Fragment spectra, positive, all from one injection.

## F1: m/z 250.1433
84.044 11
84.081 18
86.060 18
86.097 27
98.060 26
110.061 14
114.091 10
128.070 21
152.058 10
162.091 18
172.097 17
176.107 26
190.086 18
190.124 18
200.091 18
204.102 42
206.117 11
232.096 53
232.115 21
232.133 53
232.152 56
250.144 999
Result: Fragments with one fitting formula: 172.097 C8H14NO3+, 128.070 C6H10NO2+, 114.091 C6H12NO+, 110.061 C6H8NO+, 98.060 C5H8NO+, 86.097 C5H12N+, 86.060 C4H8NO+, 84.081 C5H10N+, 84.044 C4H6NO+. Often a marker: 86.097 (leucine or isoleucine immonium), 84.081 (lysine or pipecolate immonium), 84.044 (glutamate or glutamine fragment); isomers are possible. No confident formula. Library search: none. Retention time: 2.2 min.

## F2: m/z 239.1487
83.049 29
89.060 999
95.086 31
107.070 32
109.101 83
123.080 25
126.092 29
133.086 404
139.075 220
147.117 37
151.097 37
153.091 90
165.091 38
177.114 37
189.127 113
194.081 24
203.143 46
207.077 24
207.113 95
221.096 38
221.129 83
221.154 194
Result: Fragments with one fitting formula: 133.086 C6H13O3+, 89.060 C4H9O2+. Often a marker: 133.086 (polyethylene glycol unit), 89.060 (polyethylene glycol unit); isomers are possible. No confident formula. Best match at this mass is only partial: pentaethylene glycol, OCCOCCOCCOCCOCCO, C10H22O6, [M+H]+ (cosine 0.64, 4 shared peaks). Retention time: 2.3 min.

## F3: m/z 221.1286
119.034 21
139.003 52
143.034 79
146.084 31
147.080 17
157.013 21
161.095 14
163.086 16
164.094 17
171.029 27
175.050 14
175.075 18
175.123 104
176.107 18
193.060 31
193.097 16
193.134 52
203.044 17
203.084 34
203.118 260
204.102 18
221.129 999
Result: No confident formula. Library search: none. Retention time: 2.3 min.

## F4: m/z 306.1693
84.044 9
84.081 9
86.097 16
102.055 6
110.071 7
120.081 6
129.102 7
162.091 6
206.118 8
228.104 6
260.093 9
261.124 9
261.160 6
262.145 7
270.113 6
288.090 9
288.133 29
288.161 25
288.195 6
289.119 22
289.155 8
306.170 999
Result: Fragments with one fitting formula: 129.102 C6H13N2O+, 120.081 C8H10N+, 110.071 C5H8N3+, 102.055 C4H8NO2+, 86.097 C5H12N+, 84.081 C5H10N+, 84.044 C4H6NO+. Often a marker: 120.081 (phenylalanine immonium), 110.071 (histidine immonium), 86.097 (leucine or isoleucine immonium); isomers are possible. No confident formula. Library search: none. Retention time: 2.3 min.

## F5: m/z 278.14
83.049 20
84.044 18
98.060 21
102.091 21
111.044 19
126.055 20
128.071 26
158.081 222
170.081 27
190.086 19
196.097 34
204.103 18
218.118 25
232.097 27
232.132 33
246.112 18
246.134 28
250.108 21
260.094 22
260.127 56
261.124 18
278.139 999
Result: Fragments with one fitting formula: 170.081 C8H12NO3+, 158.081 C7H12NO3+, 128.071 C6H10NO2+, 126.055 C6H8NO2+, 111.044 C6H7O2+, 102.091 C5H12NO+, 98.060 C5H8NO+, 84.044 C4H6NO+, 83.049 C5H7O+. No confident formula. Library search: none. Retention time: 2.3 min.

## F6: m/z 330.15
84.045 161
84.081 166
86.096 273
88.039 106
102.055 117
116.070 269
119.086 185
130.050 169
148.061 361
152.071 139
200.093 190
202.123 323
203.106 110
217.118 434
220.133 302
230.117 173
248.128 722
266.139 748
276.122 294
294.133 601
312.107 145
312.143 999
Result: Fragments with one fitting formula: 152.071 C8H10NO2+, 148.061 C5H10NO4+, 130.050 C5H8NO3+, 119.086 C9H11+, 116.070 C5H10NO2+, 102.055 C4H8NO2+, 88.039 C3H6NO2+, 86.096 C5H12N+, 84.081 C5H10N+, 84.045 C4H6NO+. Often a marker: 86.096 (leucine or isoleucine immonium), 84.081 (lysine or pipecolate immonium), 84.045 (glutamate or glutamine fragment); isomers are possible. No confident formula. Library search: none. Retention time: 2.3 min.

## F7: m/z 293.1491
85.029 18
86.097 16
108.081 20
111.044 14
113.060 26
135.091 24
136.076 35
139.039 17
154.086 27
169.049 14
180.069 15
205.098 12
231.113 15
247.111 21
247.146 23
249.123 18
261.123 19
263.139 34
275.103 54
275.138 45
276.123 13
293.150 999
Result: Fragments with one fitting formula: 154.086 C8H12NO2+, 139.039 C7H7O3+, 136.076 C8H10NO+, 135.091 C8H11N2+, 113.060 C6H9O2+, 111.044 C6H7O2+, 108.081 C7H10N+, 86.097 C5H12N+, 85.029 C4H5O2+. Often a marker: 136.076 (tyrosine immonium), 86.097 (leucine or isoleucine immonium); isomers are possible. No confident formula. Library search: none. Retention time: 2.3 min.

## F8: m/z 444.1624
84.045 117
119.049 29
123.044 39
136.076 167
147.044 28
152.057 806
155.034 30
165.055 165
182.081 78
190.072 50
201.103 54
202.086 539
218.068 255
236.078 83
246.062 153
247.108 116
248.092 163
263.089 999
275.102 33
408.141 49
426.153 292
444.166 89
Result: Fragments with one fitting formula: 136.076 C8H10NO+, 84.045 C4H6NO+. Often a marker: 136.076 (tyrosine immonium); isomers are possible. No confident formula. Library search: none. Retention time: 2.3 min.

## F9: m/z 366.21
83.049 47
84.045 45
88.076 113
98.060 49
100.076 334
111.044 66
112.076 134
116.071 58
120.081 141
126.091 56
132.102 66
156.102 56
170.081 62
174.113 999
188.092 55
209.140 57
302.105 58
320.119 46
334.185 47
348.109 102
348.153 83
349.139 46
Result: Fragments with one fitting formula: 174.113 C8H16NO3+, 170.081 C8H12NO3+, 156.102 C8H14NO2+, 132.102 C6H14NO2+, 126.091 C7H12NO+, 120.081 C8H10N+, 116.071 C5H10NO2+, 112.076 C6H10NO+, 111.044 C6H7O2+, 100.076 C5H10NO+, 88.076 C4H10NO+. No confident formula. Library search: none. Retention time: 2.3 min.

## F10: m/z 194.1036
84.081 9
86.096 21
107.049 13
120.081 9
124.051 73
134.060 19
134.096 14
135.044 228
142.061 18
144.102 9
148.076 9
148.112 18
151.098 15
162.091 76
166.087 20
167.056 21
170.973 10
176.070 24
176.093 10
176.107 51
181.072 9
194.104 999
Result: Fragments with one fitting formula: 166.087 C9H12NO2+, 151.098 C7H11N4+, 148.112 C10H14N+, 134.096 C9H12N+, 124.051 C5H6N3O+, 86.096 C5H12N+. No confident formula. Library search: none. Retention time: 2.4 min.

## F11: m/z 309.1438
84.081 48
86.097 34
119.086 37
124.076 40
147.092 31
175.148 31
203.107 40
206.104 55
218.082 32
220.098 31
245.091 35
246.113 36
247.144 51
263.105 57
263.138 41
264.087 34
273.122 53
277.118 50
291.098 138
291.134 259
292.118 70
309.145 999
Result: Fragments with one fitting formula: 147.092 C9H11N2+, 124.076 C7H10NO+, 119.086 C9H11+, 86.097 C5H12N+, 84.081 C5H10N+. Often a marker: 84.081 (lysine or pipecolate immonium); isomers are possible. No confident formula. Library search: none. Retention time: 2.4 min.

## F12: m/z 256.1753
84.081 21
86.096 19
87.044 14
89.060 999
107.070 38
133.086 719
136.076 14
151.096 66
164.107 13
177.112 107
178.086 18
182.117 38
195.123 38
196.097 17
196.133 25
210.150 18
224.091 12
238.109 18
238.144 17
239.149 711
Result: Fragments with one fitting formula: 151.096 C6H15O4+. No confident formula. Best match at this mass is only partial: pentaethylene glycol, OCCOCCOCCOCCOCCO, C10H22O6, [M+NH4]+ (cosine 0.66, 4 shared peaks). Retention time: 2.4 min.

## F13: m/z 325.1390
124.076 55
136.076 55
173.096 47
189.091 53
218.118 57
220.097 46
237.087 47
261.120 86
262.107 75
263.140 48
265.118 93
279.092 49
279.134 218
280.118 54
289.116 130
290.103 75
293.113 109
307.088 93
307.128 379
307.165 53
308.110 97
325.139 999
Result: Fragments with one fitting formula: 136.076 C8H10NO+, 124.076 C7H10NO+. No confident formula. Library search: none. Retention time: 2.4 min.

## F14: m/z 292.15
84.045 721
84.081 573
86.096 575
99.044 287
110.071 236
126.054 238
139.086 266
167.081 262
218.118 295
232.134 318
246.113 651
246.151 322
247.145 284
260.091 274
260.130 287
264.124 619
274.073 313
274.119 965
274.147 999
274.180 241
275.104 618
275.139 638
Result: Fragments with one fitting formula: 139.086 C7H11N2O+, 110.071 C5H8N3+, 99.044 C5H7O2+, 86.096 C5H12N+, 84.081 C5H10N+, 84.045 C4H6NO+. Often a marker: 110.071 (histidine immonium), 86.096 (leucine or isoleucine immonium), 84.081 (lysine or pipecolate immonium); isomers are possible. No confident formula. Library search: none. Retention time: 2.4 min.

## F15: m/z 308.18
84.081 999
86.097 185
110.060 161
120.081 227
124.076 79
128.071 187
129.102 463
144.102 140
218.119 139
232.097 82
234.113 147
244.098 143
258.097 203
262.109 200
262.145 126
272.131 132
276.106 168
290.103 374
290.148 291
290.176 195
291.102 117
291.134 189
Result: Fragments with one fitting formula: 144.102 C7H14NO2+, 129.102 C6H13N2O+, 128.071 C6H10NO2+, 124.076 C7H10NO+, 120.081 C8H10N+, 110.060 C6H8NO+, 86.097 C5H12N+, 84.081 C5H10N+. Often a marker: 120.081 (phenylalanine immonium), 86.097 (leucine or isoleucine immonium), 84.081 (lysine or pipecolate immonium); isomers are possible. No confident formula. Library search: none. Retention time: 2.4 min.

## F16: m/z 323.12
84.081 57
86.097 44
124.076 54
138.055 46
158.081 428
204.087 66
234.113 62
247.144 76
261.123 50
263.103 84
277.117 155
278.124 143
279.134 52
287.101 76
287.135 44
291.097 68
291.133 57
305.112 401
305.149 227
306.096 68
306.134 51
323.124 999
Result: Fragments with one fitting formula: 158.081 C7H12NO3+, 138.055 C7H8NO2+, 124.076 C7H10NO+, 86.097 C5H12N+, 84.081 C5H10N+. No confident formula. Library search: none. Retention time: 2.4 min.

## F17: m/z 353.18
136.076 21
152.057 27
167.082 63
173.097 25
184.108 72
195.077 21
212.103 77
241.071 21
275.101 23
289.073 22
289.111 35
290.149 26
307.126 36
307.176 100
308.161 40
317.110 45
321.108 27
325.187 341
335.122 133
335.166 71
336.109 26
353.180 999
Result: Fragments with one fitting formula: 167.082 C8H11N2O2+, 136.076 C8H10NO+. No confident formula. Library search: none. Retention time: 2.4 min.

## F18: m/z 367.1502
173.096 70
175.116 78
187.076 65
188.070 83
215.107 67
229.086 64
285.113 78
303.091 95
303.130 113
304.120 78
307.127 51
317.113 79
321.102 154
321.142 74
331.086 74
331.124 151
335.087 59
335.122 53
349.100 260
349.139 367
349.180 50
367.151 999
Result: No confident formula. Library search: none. Retention time: 2.4 min.

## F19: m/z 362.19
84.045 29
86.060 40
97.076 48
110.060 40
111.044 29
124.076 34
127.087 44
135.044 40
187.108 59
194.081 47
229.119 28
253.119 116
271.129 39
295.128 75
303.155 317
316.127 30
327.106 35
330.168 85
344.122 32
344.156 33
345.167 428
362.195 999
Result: Fragments with one fitting formula: 127.087 C6H11N2O+, 124.076 C7H10NO+, 111.044 C6H7O2+, 110.060 C6H8NO+, 97.076 C5H9N2+, 86.060 C4H8NO+, 84.045 C4H6NO+. No confident formula. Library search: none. Retention time: 2.5 min.

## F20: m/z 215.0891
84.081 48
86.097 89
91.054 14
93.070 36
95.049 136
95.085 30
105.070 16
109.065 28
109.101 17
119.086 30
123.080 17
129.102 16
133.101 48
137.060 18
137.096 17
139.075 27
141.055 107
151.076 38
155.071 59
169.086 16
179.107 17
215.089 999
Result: Fragments with one fitting formula: 141.055 C7H9O3+, 105.070 C8H9+, 91.054 C7H7+, 84.081 C5H10N+. Often a marker: 84.081 (lysine or pipecolate immonium); isomers are possible. No confident formula. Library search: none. Retention time: 2.5 min.

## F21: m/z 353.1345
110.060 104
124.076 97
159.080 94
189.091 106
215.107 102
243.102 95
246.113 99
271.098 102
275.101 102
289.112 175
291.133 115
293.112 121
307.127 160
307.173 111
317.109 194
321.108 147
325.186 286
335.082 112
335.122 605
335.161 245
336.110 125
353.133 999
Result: Fragments with one fitting formula: 124.076 C7H10NO+, 110.060 C6H8NO+. No confident formula. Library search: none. Retention time: 2.5 min.

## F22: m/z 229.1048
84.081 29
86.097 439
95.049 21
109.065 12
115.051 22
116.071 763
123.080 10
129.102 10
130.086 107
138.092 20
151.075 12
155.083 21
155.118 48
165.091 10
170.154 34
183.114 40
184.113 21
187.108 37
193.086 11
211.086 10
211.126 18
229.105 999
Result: Fragments with one fitting formula: 155.118 C8H15N2O+, 86.097 C5H12N+. Often a marker: 86.097 (leucine or isoleucine immonium); isomers are possible. No confident formula. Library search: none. Retention time: 2.5 min.

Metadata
Source given for the study: environmental samples
Acquired on: Q Exactive
Study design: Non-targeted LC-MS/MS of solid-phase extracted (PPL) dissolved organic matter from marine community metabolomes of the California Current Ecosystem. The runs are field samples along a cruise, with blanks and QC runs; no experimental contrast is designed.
Sample: extract: PPL solid-phase extraction, methanol elution; material: seawater dissolved organic matter; latitude and longitude as deposited: 34.85 N, 121.42 W; method: C18 reverse phase, positive ESI, Q Exactive
Project: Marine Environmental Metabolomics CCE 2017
